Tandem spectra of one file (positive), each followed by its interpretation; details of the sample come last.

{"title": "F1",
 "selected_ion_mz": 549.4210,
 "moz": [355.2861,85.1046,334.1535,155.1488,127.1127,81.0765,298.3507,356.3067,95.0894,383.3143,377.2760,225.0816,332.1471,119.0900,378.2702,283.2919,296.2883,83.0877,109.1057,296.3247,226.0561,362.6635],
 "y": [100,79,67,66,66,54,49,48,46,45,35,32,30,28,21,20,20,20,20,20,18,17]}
Low-mass fragments fit 127.1127 C8H15O+. Retention 963 s.

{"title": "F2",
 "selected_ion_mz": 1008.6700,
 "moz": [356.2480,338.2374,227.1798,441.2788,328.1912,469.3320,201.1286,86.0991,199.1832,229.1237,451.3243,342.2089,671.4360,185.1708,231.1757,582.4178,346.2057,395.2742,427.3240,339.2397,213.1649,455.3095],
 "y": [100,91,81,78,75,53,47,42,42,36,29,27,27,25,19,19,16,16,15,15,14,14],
 "ion": ["C20H30N5O+","","","","C16H22N7O+","","C14H17O+","","","C15H17O2+","C30H43O3+","C21H28NO3+","","","C16H23O+","","","C30H35+","C28H43O3+","","C16H21+",""]}
Tentatively Digyalipopeptide A, CC(C)CCCCCCCCCC1CC(=O)NC(CCC(=O)O)C(=O)NC(C(C)C)C(=O)NC(CC(=O)O)C(=O)NC(CC(C)C)C(=O)NC(C(C)C)C(=O)NC(CC(C)C)C(=O)NC(C(C)C)C(=O)O1 or a related isomer (C51H89N7O13, [M+H]+). Another ion of the same compound would help confirm this. Retention 628 s.

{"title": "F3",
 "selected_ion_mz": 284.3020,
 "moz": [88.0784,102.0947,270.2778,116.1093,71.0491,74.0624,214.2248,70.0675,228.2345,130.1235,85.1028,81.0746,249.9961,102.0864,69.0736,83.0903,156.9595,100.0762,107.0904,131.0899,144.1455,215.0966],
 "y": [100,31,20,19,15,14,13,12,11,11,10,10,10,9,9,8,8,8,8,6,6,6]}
Unassigned. Retention 664 s.

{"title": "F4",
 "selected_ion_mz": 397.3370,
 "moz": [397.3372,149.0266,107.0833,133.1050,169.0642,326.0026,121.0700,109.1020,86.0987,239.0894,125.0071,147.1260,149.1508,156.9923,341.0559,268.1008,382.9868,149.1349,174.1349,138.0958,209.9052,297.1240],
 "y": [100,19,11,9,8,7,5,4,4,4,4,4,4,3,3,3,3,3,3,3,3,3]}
Low-mass fragments fit 109.1020 C8H13+. Retention 727 s.

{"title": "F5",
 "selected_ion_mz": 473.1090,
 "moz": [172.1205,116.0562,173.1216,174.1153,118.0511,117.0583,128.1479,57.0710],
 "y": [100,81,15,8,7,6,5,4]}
Low-mass fragments fit 172.1205 C6H14N5O+, 118.0511 C4H8NO3+. Retention 820 s.

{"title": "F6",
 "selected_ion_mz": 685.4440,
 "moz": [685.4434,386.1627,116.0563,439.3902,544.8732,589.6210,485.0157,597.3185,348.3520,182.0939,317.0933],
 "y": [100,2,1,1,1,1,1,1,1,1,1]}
Tentative composition C42H63NaO4P+. Another ion of the same compound would help confirm this. Retention 840 s.

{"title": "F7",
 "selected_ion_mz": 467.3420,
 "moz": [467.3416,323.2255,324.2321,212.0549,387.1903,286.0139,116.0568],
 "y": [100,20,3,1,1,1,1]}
Formula candidates: C28H43N4O2+ (55% of fragment height). Retention 746 s.

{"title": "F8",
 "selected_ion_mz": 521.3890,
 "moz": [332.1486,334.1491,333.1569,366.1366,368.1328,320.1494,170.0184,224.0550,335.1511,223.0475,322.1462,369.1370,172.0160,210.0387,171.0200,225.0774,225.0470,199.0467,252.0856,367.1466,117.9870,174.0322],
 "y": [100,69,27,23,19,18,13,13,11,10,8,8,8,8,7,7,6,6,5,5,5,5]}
Tentative composition C31H53O6+. This scan alone may not settle the call. Some main peaks are unassigned, so the spectrum may be mixed. Retention 892 s.

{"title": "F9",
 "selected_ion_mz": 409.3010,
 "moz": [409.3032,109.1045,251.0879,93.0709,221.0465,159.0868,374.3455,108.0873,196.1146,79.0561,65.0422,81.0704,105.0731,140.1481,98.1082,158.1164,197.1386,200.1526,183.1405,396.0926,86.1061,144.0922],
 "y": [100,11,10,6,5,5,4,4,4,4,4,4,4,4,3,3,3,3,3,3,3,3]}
Low-mass fragments fit 93.0709 C7H9+, 81.0704 C6H9+. Retention 709 s.

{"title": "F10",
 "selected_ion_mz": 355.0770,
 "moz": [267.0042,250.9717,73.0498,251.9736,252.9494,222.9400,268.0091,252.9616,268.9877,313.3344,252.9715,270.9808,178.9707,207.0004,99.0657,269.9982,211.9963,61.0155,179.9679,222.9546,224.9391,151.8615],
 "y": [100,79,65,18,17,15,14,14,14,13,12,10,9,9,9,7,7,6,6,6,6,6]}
Reads as inorganic or metal-containing ion. Retention 779 s.

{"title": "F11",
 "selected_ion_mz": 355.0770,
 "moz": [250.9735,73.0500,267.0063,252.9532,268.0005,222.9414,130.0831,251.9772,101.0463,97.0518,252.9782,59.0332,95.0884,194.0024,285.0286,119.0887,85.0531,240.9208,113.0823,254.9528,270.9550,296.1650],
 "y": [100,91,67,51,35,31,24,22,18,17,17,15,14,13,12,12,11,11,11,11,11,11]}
Reads as inorganic or metal-containing ion. This scan alone may not settle the call. Retention 734 s.

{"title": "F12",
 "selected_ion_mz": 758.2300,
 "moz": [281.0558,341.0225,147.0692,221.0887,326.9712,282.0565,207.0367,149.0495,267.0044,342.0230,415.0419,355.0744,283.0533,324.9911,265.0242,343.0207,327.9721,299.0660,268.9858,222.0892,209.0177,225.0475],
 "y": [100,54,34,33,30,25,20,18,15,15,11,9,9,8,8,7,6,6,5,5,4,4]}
Reads as siloxane background ion. This scan alone may not settle the call. Retention 711 s.

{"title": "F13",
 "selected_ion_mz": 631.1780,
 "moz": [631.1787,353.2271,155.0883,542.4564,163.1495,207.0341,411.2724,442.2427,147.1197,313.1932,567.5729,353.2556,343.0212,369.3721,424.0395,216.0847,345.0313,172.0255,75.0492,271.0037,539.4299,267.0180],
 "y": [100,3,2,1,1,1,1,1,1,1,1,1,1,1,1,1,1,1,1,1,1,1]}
Low-mass fragments fit 172.0255 C6H6NO5+, 163.1495 C12H19+. Retention 894 s.

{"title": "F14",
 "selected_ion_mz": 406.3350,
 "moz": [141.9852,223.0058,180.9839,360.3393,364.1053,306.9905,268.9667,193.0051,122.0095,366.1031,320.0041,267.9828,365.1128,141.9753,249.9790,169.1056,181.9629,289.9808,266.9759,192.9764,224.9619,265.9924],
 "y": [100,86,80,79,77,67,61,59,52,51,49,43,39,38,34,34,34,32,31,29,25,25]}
Tentative composition C25H44NO3+. Some main peaks are unassigned, so the spectrum may be mixed. Retention 662 s.

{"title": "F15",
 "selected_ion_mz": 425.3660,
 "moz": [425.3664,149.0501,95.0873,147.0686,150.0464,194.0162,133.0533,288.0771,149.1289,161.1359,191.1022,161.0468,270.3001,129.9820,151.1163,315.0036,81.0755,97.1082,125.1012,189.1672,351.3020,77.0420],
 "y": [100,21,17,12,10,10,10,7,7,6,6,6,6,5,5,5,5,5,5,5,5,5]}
Low-mass fragments fit 149.1289 C6H17N2O2+. Retention 826 s.

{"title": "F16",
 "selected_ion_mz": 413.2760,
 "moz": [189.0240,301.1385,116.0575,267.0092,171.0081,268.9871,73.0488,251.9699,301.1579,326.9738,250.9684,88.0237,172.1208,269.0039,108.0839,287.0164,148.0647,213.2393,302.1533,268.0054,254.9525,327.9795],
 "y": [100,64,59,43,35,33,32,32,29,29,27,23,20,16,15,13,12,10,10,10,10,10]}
Not annotated. Retention 771 s.

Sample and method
Species: Bacillus velezensis and Gaeumannomyces graminis
Acquired on: Xevo G2 Q-Tof
Preparation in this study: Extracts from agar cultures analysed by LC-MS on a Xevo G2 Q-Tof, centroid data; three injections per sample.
Run details: setting: co-culture zone, B. velezensis side; treatment: co-culture with G. graminis
Data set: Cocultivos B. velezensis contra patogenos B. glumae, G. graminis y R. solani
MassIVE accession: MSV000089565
